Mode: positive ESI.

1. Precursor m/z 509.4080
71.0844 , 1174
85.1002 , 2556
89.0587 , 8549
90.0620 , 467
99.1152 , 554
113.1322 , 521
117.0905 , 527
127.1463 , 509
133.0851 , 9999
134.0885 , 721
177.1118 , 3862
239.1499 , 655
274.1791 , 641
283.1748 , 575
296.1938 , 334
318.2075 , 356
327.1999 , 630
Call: C27H57O8+; most likely C27H56O8 as [M+H]+. No structure assigned. Class: Organooxygen compounds. A better scan would help confirm this. Confidence 0.89. RT = 7.2 min.
Peaks:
- m/z 71.0844 C5H11+
- m/z 85.1002 C6H13+
- m/z 99.1152 C7H15+
- m/z 113.1322 C8H17+
- m/z 117.0905 C6H13O2+
- m/z 239.1499 C10H23O6+
- m/z 283.1748 C12H27O7+
- m/z 327.1999 C14H31O8+ (loss of C13H26)
Candidates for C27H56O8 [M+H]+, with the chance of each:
- CCCCCCCCCCCCCOCCOCCOCCOCCOCCOCCOCCO: 0.14
- CCCCCCCCCCCC(C)OCCOCCOCCOCCOCCOCCOCCO (in silico): 0.06
- CC(C)CCCCCCCCCCOCCOCCOCCOCCOCCOCCOCCO: 0.03
- none of these: 0.77

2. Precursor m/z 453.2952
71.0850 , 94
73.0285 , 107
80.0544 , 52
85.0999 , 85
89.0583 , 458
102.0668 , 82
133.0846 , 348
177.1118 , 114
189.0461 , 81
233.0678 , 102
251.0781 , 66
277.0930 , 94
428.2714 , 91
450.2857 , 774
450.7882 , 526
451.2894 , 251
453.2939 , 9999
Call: Small ions: 89.0583 C4H9O2+, 85.0999 C6H13+, 73.0285 C3H5O2+, 71.0850 C5H11+. Formula: undetermined. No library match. RT = 7.0 min

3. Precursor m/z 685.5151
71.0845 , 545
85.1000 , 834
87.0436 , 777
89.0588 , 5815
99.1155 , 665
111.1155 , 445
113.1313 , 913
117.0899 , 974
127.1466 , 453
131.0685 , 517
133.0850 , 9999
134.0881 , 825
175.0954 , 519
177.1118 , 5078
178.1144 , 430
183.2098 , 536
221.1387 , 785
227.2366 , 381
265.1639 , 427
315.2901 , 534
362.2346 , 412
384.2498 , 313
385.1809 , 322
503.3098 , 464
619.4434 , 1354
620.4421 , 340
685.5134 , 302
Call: [M+H]+ of C35H72O12; a weak lead is CCCCCCCCCCCCCOCCOCCOCCOCCOCCOCCOCCOCCOCCOCCOCCO or something close to it. Class: Organooxygen compounds. Confidence 0.50. RT = 7.1 min.
Peaks:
- m/z 71.0845 C5H11+
- m/z 85.1000 C6H13+
- m/z 87.0436 C4H7O2+
- m/z 89.0588 C4H9O2+
- m/z 99.1155 C7H15+
- m/z 111.1155 C8H15+
- m/z 113.1313 C8H17+
- m/z 117.0899 C6H13O2+
- m/z 127.1466 C9H19+
- m/z 133.0850 C6H13O3+
- m/z 175.0954 C8H15O4+
- m/z 177.1118 C8H17O4+
- m/z 183.2098 C13H27+
- m/z 221.1387 C10H21O5+
- m/z 265.1639 C12H25O6+
- m/z 315.2901 C19H39O3+
- m/z 503.3098 C22H47O12+ (loss of C13H26)
- m/z 619.4434 C33H63O10+ (loss of C2H10O2)
- m/z 685.5134 C35H73O12+ (precursor)
Candidates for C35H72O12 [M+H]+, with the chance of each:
- CCCCCCCCCCCCCOCCOCCOCCOCCOCCOCCOCCOCCOCCOCCOCCO: 0.42
- CC(C)CCCCCCCCCCOCCOCCOCCOCCOCCOCCOCCOCCOCCOCCOCCO: 0.05
- none of these: 0.53

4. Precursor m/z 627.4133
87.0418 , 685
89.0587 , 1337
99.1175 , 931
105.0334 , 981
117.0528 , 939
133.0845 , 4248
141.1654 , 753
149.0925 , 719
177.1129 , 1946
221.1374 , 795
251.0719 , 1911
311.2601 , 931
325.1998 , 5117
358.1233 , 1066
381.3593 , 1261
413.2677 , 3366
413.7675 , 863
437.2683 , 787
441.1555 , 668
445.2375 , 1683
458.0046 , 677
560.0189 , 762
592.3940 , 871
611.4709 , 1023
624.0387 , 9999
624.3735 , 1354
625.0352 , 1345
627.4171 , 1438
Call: Small ions: 141.1654 C10H21+, 99.1175 C7H15+, 89.0587 C4H9O2+. Formula: undetermined. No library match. RT = 7.4 min

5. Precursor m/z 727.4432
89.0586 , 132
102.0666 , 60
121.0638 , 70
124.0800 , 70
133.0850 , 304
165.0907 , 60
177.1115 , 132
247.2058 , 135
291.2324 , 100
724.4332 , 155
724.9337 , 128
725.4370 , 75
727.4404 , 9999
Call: Small ions: 89.0586 C4H9O2+. Ranked ion formulas (unconfirmed): C35H67O15+ (score 0.11, explains 84%). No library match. RT = 6.8 min

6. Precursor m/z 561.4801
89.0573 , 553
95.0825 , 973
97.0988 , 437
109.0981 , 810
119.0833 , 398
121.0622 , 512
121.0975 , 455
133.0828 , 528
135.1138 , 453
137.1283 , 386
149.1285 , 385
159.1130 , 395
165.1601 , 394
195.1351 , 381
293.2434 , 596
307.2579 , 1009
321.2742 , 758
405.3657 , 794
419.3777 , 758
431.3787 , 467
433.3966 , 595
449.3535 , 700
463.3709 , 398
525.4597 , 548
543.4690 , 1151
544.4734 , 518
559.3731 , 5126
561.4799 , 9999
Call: Mass differences fit H2O to 543.4690, 2 H2O to 525.4597. Formula: undetermined. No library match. RT = 6.7 min

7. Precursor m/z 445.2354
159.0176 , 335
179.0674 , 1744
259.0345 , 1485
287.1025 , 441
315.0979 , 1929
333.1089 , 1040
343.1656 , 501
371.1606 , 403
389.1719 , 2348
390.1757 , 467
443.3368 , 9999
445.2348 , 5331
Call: Tentative composition C20H39NaO7P+. RT = 7.4 min

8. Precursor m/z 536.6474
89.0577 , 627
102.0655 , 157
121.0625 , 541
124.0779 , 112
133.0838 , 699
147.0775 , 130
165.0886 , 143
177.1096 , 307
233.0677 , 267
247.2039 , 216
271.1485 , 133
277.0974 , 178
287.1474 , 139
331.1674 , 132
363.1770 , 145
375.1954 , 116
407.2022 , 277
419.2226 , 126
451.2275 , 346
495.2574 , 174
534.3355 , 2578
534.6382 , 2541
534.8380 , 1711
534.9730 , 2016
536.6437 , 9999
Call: Likely inorganic or metal-containing ion. A better scan would help confirm this. Confidence 0.68. RT = 6.8 min

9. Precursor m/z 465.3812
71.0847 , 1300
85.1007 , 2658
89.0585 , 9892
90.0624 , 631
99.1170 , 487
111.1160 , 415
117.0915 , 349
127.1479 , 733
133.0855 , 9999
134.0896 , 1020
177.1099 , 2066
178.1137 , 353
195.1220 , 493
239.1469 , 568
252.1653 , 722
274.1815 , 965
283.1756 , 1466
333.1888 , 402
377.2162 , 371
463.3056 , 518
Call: [M+H]+ of C25H52O7; a weak lead is CCCCCCCCCCCCCOCCOCCOCCOCCOCCOCCO or something close to it. Class: Organooxygen compounds. Confidence 0.50. RT = 7.2 min.
Peaks:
- m/z 71.0847 C5H11+
- m/z 85.1007 C6H13+
- m/z 99.1170 C7H15+
- m/z 111.1160 C8H15+
- m/z 127.1479 C9H19+
- m/z 195.1220 C8H19O5+
- m/z 239.1469 C10H23O6+
- m/z 283.1756 C12H27O7+ (loss of C13H26)
Candidates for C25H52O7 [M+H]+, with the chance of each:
- CCCCCCCCCCCCCOCCOCCOCCOCCOCCOCCO: 0.42
- CC(C)CCCCCCCCCCOCCOCCOCCOCCOCCOCCO: 0.05
- none of these: 0.53

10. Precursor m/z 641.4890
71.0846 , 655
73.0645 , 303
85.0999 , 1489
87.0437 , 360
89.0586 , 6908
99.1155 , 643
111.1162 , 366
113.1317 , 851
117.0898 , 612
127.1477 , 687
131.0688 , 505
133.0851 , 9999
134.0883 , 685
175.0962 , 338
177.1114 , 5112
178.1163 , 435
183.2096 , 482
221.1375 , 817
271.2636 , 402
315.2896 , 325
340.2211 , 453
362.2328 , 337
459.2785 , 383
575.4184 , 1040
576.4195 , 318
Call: [M+H]+ of C33H68O11; a weak lead is C13-Alcohol-10-ethoxylate, CCCCCCCCCCCCCOCCOCCOCCOCCOCCOCCOCCOCCOCCOCCO or something close to it. Class: Organooxygen compounds. Confidence 0.51. RT = 7.2 min.
Peaks:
- m/z 71.0846 C5H11+
- m/z 85.0999 C6H13+
- m/z 89.0586 C4H9O2+
- m/z 99.1155 C7H15+
- m/z 113.1317 C8H17+
- m/z 117.0898 C6H13O2+
- m/z 127.1477 C9H19+
- m/z 131.0688 C6H11O3+
- m/z 133.0851 C6H13O3+
- m/z 177.1114 C8H17O4+
- m/z 183.2096 C13H27+
- m/z 221.1375 C10H21O5+
- m/z 271.2636 C17H35O2+
- m/z 575.4184 C31H59O9+ (loss of C2H10O2)
Candidates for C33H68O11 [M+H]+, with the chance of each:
- C13-Alcohol-10-ethoxylate, CCCCCCCCCCCCCOCCOCCOCCOCCOCCOCCOCCOCCOCCOCCO: 0.34
- CC(C)CCCCCCCCCCOCCOCCOCCOCCOCCOCCOCCOCCOCCOCCO: 0.03
- none of these: 0.63

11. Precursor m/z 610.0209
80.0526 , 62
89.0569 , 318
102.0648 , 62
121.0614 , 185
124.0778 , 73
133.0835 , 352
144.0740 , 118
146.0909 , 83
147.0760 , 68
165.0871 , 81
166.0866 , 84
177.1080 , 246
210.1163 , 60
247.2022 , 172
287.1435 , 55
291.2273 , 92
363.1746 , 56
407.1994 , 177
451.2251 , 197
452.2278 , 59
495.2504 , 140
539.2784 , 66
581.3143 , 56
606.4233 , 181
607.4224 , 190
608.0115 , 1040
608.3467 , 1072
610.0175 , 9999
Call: Small ions: 146.0909 C5H12N3O2+, 124.0778 C7H10NO+, 102.0648 C3H8N3O+. Formula: undetermined. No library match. RT = 6.7 min

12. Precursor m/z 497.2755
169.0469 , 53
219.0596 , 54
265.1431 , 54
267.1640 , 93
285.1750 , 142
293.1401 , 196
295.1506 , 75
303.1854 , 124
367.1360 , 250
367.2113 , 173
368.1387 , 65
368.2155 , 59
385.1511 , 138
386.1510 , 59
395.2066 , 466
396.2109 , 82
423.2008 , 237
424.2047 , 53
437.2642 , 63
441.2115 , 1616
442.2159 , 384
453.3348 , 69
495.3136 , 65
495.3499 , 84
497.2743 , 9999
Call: Tentative composition C28H43NaO4P+. This ion alone may not settle the call. RT = 7.6 min

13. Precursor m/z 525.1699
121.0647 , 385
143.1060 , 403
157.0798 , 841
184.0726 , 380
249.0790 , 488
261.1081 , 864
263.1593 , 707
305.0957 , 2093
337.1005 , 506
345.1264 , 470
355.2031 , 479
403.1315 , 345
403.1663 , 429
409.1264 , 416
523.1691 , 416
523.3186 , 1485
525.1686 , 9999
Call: C26H30NaO10+; most likely C26H30O10 as [M+Na]+. No structure assigned. This ion alone may not settle the call. Confidence 0.82. RT = 6.1 min.
Peaks:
- m/z 121.0647 C8H9O+
- m/z 143.1060 C8H15O2+
- m/z 249.0790 C13H13O5+
- m/z 261.1081 C13H18NaO4+
- m/z 263.1593 C14H24NaO3+
- m/z 305.0957 C23H13O+
- m/z 525.1686 C26H30NaO10+ (precursor)

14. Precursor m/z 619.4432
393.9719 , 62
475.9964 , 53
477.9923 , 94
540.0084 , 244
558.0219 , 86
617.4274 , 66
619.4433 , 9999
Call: Ion formula C31H64NaO10+; adduct and structure open. This ion alone may not settle the call. RT = 7.1 min

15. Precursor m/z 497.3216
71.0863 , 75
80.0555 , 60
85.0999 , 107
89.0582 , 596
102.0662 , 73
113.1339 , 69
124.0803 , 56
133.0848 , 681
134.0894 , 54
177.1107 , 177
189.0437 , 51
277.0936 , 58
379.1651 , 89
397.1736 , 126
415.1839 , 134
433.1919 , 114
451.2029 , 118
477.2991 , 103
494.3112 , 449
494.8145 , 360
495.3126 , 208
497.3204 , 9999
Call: Small ions: 113.1339 C8H17+, 89.0582 C4H9O2+, 85.0999 C6H13+, 71.0863 C5H11+. Formula: undetermined. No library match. RT = 7.0 min

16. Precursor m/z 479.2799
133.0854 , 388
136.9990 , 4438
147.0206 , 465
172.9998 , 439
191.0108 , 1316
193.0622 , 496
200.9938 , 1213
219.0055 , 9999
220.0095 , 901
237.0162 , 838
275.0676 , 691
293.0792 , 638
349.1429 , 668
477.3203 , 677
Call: Ranked ion formulas (unconfirmed): C23H44O8P+ (score 0.28, explains 89%). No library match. RT = 7.3 min

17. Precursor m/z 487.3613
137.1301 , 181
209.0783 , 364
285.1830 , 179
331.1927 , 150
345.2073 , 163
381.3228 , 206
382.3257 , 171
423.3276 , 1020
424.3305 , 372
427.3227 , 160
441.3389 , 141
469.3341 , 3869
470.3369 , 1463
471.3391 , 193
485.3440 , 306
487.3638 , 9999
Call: Ranked ion formulas (unconfirmed): C28H47N4O3+ (score 0.24, explains 96%). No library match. RT = 7.6 min

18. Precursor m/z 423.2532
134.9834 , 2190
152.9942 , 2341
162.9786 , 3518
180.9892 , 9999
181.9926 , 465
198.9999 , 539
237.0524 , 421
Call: [M+H]+ of C20H39O7P; best candidate, uncertain: dibutyl 2-dibutoxyphosphorylbutanedioate, CCCCOC(=O)CC(C(=O)OCCCC)P(=O)(OCCCC)OCCCC. Class: Organic phosphonic acids and derivatives. Confidence 0.64. RT = 7.4 min.
Peaks:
- m/z 134.9834 C3H4O4P+
- m/z 152.9942 C3H6O5P+
- m/z 162.9786 C4H4O5P+
- m/z 180.9892 C4H6O6P+
- m/z 198.9999 C4H8O7P+
- m/z 237.0524 C8H14O6P+ (loss of C12H26O)
Candidates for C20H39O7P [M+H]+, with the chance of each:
- dibutyl 2-dibutoxyphosphorylbutanedioate, CCCCOC(=O)CC(C(=O)OCCCC)P(=O)(OCCCC)OCCCC: 0.64
- none of these: 0.36

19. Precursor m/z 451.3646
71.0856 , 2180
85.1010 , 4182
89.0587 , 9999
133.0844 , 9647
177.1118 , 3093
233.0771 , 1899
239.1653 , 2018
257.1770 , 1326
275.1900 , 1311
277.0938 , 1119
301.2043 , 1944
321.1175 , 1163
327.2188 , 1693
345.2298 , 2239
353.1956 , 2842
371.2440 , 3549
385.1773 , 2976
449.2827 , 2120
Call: C24H51O7+; most likely C24H50O7 as [M+H]+. No structure assigned. Confidence 0.86. RT = 6.9 min.
Peaks:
- m/z 71.0856 C5H11+
- m/z 85.1010 C6H13+
- m/z 239.1653 C14H23O3+
Candidates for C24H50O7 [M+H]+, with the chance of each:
- Hexaethylene glycol monododecyl ether, CCCCCCCCCCCCOCCOCCOCCOCCOCCOCCO: 0.44
- CCCCCCOCCOCCOCCOCCOCCOCCOCCCCCC: 0.07
- CCCCCCCCOCCOCCOCCOCCOCCOCCCCCCO: 0.05
- none of these: 0.44

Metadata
Species: Homo sapiens
Instrument: maXis
Clinical group: pregnant
Method: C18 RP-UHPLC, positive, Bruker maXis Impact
Treatment: after probiotic supplement
Material: rectal swab
Title: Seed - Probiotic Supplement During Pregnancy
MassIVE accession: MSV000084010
